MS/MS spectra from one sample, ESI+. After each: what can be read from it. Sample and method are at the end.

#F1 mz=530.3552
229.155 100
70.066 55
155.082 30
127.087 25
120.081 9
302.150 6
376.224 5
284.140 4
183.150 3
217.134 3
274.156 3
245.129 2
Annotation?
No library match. No formula scored well. Fragments with one fitting formula: 155.082 C7H11N2O2+, 127.087 C6H11N2O+, 120.081 C8H10N+. Retention 8.9 min.

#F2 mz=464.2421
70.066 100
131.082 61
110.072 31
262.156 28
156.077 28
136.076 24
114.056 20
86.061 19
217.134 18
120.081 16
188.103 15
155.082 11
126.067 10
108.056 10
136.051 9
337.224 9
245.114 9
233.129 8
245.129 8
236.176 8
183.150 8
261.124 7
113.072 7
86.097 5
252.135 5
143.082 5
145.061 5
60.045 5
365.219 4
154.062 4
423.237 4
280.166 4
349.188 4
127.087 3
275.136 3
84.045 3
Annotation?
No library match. No formula scored well. Fragments with one fitting formula: 156.077 C6H10N3O2+, 155.082 C7H11N2O2+, 136.076 C8H10NO+, 131.082 C5H11N2O2+, 126.067 C5H8N3O+, 120.081 C8H10N+, 114.056 C5H8NO2+, 113.072 C5H9N2O+, 110.072 C5H8N3+, 108.056 C5H6N3+, 86.097 C5H12N+, 86.061 C4H8NO+. Retention 8.5 min.

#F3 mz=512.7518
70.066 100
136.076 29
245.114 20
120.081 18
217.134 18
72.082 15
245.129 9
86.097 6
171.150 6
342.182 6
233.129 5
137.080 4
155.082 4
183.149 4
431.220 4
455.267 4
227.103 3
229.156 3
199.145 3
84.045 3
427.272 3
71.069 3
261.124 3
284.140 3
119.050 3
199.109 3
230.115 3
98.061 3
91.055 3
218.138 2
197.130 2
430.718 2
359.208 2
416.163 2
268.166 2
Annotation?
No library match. No formula scored well. Fragments with one fitting formula: 171.150 C9H19N2O+, 136.076 C8H10NO+, 120.081 C8H10N+, 86.097 C5H12N+. Retention 8.7 min.

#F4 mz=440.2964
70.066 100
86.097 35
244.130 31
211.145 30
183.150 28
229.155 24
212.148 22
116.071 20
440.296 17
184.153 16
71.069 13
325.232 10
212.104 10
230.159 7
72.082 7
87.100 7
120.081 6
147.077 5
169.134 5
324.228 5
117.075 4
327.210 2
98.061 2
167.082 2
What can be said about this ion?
Ion C22H39N4O5+, likely [M+H]+ of C22H38N4O5; structure open. What was isolated is the M+1 isotope of that ion. Retention 8.6 min.

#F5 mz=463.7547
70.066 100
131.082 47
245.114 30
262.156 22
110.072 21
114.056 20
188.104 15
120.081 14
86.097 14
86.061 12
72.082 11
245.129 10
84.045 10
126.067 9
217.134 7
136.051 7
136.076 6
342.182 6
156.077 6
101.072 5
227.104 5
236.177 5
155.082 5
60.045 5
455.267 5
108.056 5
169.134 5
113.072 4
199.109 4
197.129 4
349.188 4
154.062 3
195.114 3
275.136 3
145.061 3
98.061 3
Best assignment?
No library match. No formula scored well. Fragments with one fitting formula: 156.077 C6H10N3O2+, 136.076 C8H10NO+, 131.082 C5H11N2O2+, 126.067 C5H8N3O+, 120.081 C8H10N+, 114.056 C5H8NO2+, 110.072 C5H8N3+, 101.072 C4H9N2O+, 86.097 C5H12N+, 86.061 C4H8NO+, 84.045 C4H6NO+. Retention 8.7 min.

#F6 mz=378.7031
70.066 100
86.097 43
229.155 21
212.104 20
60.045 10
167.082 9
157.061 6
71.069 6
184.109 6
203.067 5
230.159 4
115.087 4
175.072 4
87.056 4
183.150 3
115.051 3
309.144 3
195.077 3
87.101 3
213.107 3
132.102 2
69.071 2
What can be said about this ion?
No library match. No formula scored well. Fragments with one fitting formula: 167.082 C8H11N2O2+, 157.061 C6H9N2O3+, 86.097 C5H12N+. Retention 8.5 min.

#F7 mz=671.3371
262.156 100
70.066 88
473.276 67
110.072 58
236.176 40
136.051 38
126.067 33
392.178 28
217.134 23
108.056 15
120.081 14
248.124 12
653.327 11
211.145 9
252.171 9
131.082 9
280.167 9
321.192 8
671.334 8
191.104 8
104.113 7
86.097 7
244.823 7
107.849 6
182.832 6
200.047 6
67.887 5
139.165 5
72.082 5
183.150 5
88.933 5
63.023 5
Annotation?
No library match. No formula scored well. Mass differences fit H2O to 653.327. Fragments with one fitting formula: 131.082 C5H11N2O2+, 126.067 C5H8N3O+, 120.081 C8H10N+, 110.072 C5H8N3+, 108.056 C5H6N3+, 63.023 C5H3+. Retention 8.8 min.

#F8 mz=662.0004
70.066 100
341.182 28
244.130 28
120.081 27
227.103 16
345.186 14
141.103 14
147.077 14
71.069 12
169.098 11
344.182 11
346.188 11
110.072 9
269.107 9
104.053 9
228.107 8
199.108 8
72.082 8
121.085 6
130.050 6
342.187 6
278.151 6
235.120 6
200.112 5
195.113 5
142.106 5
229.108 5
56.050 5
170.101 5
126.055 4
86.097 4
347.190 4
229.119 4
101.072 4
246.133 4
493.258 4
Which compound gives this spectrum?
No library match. No formula scored well. Fragments with one fitting formula: 169.098 C8H13N2O2+, 147.077 C5H11N2O3+, 141.103 C7H13N2O+, 130.050 C5H8NO3+, 120.081 C8H10N+, 110.072 C5H8N3+. Retention 8.8 min.

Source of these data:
Organism or sample type: Pseudomonas monteilii
Mass spectrometer: Q Exactive
Preparation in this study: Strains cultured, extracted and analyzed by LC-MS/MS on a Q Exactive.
Strain: AAU-SR45B
Dataset: Tiny Earth JGI strains Batch 1
Repository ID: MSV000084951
